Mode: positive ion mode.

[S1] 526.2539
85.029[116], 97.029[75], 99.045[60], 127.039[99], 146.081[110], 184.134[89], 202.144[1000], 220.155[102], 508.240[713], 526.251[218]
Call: By mass alone: 146.081 C6H12NO3+, 127.039 C6H7O3+, 99.045 C5H7O2+, 97.029 C5H5O2+, 85.029 C4H5O2+. Eluted at 2.3 min.

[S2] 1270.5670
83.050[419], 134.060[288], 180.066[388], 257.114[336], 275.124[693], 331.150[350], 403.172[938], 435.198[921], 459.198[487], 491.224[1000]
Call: By mass alone: 83.050 C5H7O+. Eluted at 2.3 min.

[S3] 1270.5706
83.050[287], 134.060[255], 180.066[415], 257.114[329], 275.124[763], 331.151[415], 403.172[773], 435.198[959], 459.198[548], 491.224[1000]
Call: By mass alone: 83.050 C5H7O+. Eluted at 2.4 min.

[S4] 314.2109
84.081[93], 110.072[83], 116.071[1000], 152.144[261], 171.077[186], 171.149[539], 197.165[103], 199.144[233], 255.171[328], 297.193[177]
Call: By mass alone: 152.144 C10H18N+, 116.071 C5H10NO2+, 84.081 C5H10N+. Eluted at 2.4 min.

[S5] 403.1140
84.081[63] <C5H10N+>, 134.097[164] <C9H12N+>, 197.129[62], 294.076[57] <C17H12NO4+>, 321.087[185] <C18H13N2O4+>, 322.071[264] <C18H12NO5+>, 339.098[1000] <C18H15N2O5+>, 357.109[129] <C18H17N2O6+>, 385.103[101] <C19H17N2O7+>, 403.113[93] <C19H19N2O8+ (precursor)>
Call: Ion formula probably C19H19N2O8+. A better scan would help confirm this. Confidence 0.75. Eluted at 2.4 min.

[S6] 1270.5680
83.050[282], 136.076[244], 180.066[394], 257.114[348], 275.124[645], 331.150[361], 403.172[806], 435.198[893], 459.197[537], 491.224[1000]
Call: By mass alone: 136.076 C8H10NO+, 83.050 C5H7O+. Often a marker: 136.076 (tyrosine immonium); isomers are possible. Eluted at 2.4 min.

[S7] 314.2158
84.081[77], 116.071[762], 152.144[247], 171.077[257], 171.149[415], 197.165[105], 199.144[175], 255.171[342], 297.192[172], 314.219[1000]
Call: By mass alone: 152.144 C10H18N+, 116.071 C5H10NO2+, 84.081 C5H10N+. Eluted at 2.4 min.

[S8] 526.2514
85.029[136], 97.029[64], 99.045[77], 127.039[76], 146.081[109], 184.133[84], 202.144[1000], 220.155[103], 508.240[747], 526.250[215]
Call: Ranked ion formulas (unconfirmed): C22H40NO13+ 0.81. The first would be C22H39NO13 as [M+H]+. Assuming C22H40NO13+: fragment formulas: 508.240 C22H38NO12+, 220.155 C10H22NO4+, 202.144 C10H20NO3+, 184.133 C10H18NO2+, 146.081 C6H12NO3+, 127.039 C6H7O3+, 99.045 C5H7O2+, 97.029 C5H5O2+, 85.029 C4H5O2+. Eluted at 2.4 min.

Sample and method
Species: Mus musculus
Mass spectrometer: Q Exactive
Preparation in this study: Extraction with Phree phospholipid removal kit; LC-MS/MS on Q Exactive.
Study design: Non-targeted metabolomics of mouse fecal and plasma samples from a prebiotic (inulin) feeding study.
Extract: Phree phospholipid removal kit
Material: feces
Treatment: inulin prebiotic
Dataset: Plasma and Fecal Samples
Accession: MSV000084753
